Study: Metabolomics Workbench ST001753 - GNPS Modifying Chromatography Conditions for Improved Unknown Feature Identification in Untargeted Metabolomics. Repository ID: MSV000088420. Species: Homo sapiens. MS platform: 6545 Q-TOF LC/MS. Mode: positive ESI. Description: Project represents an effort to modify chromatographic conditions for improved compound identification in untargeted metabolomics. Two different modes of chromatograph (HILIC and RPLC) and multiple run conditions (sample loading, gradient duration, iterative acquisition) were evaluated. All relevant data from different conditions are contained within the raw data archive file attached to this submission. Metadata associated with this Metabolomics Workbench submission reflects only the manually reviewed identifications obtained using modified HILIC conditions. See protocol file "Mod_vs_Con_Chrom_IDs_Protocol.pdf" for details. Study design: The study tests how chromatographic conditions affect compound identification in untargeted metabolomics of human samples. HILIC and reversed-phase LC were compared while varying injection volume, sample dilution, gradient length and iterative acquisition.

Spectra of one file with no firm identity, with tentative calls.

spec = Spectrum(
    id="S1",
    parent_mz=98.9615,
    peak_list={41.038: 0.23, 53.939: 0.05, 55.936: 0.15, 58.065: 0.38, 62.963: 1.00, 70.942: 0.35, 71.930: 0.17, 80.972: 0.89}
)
Reads as inorganic or metal-containing ion.

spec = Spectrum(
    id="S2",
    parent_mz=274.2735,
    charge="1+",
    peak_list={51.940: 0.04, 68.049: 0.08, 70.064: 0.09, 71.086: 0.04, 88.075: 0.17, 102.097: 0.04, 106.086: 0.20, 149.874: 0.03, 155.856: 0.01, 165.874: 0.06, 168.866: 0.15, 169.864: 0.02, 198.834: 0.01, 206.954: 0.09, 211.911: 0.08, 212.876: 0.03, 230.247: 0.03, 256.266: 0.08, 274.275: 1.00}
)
Ion formula C16H36NO2+; adduct and structure open.
Peaks: 274.275 C16H36NO2+ (precursor); 230.247 C14H32NO+ (C2H4O lost); 106.086 C4H12NO2+; 88.075 C4H10NO+; 71.086 C5H11+; 70.064 C4H8N+; 68.049 C4H6N+
Structure candidates, most likely first: Palmitic acid, CCCCCCCCCCCCCCCC(=O)O as [M+NH4]+ (30%); Lauryldiethanolamine, CCCCCCCCCCCCN(CCO)CCO as [M+H]+ (12%); something else (58%)

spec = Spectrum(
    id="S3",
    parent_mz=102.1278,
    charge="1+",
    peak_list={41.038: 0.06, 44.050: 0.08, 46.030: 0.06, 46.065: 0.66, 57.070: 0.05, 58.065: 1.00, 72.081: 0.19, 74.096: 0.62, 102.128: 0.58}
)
Likely Triethylamine, CCN(CC)CC (C6H15N, [M+H]+). Likely class: Organonitrogen compounds.
Peaks: 102.128 C6H16N+ (precursor); 74.096 C4H12N+ (C2H4 lost); 72.081 C4H10N+ (C2H6 lost); 58.065 C3H8N+ (C3H8 lost); 57.070 C4H9+ (C2H7N lost); 46.065 C2H8N+ (C4H8 lost); 44.050 C2H6N+ (C4H10 lost); 41.038 C3H5+ (C3H11N lost)
Structure candidates for C6H15N [M+H]+, most likely first: Triethylamine, CCN(CC)CC (80%); something else (20%)

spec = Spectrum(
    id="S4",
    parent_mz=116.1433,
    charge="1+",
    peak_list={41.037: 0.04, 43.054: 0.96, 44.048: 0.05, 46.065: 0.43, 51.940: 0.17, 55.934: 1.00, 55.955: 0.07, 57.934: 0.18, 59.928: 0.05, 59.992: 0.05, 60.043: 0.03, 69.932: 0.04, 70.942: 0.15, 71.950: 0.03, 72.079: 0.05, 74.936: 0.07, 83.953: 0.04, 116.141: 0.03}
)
C7H18N+; most likely C7H17N as [M+H]+. No structure assigned. Much of the strong signal is not assigned to this ion.

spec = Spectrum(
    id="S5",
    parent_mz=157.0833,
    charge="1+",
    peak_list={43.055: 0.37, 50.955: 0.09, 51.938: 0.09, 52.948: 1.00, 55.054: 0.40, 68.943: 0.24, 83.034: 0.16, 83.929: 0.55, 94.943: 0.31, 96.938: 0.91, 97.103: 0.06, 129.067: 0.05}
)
Reads as inorganic or metal-containing ion.

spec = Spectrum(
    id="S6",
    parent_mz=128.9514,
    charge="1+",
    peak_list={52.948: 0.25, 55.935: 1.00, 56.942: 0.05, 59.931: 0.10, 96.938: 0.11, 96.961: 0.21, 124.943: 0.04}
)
Reads as inorganic or metal-containing ion.

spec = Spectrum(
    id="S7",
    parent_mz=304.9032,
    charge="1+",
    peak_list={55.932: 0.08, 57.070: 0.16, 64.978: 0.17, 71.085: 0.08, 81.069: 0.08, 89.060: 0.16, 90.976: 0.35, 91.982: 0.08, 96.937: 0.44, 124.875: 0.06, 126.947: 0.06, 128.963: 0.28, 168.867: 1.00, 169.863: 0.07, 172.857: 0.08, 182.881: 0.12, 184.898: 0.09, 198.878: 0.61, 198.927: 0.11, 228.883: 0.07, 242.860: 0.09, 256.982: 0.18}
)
Reads as inorganic or metal-containing ion.

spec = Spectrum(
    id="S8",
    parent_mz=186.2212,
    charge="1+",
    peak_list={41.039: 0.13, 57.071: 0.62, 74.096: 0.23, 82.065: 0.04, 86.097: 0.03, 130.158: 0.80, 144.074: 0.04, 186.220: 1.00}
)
Best ion formula, uncertain: C12H28N+. This spectrum alone may not be enough to confirm it.
Peaks: 186.220 C12H28N+ (precursor); 130.158 C8H20N+ (C4H8 lost); 74.096 C4H12N+; 57.071 C4H9+; 41.039 C3H5+

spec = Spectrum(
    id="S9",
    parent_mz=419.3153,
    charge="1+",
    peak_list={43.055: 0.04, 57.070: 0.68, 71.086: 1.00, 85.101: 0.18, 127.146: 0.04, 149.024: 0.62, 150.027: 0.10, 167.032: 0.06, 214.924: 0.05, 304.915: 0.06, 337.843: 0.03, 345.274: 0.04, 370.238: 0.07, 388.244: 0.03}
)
Best ion formula, uncertain: C26H43O4+. This spectrum alone may not be enough to confirm it.
Peaks: 85.101 C6H13+; 71.086 C5H11+; 57.070 C4H9+

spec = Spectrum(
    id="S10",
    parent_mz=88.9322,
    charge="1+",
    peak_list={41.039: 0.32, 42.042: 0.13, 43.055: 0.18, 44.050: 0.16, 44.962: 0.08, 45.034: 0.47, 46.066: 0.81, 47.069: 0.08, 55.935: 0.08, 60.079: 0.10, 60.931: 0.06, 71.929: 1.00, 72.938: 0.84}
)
Likely iron adduct ion: FeHO2+.

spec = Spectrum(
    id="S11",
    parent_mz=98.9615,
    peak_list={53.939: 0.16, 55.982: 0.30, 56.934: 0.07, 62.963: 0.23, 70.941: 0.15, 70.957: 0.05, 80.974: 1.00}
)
Reads as inorganic or metal-containing ion.

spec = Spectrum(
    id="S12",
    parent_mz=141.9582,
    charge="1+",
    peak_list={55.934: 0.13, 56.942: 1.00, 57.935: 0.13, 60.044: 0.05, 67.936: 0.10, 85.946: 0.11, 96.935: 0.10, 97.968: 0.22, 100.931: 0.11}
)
Reads as inorganic or metal-containing ion.

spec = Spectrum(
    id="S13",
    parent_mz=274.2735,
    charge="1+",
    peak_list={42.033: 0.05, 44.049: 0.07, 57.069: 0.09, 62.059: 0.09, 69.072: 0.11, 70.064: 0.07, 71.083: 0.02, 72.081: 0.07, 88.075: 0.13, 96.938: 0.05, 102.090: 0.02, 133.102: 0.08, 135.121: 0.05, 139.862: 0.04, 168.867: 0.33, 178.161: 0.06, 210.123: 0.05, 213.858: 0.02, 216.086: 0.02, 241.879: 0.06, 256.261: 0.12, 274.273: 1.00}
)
Best ion formula, uncertain: C16H36NO2+.

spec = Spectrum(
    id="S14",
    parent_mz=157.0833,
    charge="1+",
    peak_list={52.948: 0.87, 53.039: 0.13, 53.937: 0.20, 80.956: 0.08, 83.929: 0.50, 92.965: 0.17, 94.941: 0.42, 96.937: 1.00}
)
Reads as inorganic or metal-containing ion.

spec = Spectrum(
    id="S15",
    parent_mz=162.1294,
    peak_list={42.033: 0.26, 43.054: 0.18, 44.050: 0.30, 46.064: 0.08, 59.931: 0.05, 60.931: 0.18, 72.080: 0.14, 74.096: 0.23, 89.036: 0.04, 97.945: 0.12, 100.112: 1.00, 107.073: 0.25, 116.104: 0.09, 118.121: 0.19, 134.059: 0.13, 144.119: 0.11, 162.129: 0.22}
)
Neutral losses: H2O to 144.119. Fragments with one fitting formula: 100.112 C6H14N+, 74.096 C4H12N+, 72.080 C4H10N+, 46.064 C2H8N+, 44.050 C2H6N+, 43.054 C3H7+. No confident formula. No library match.
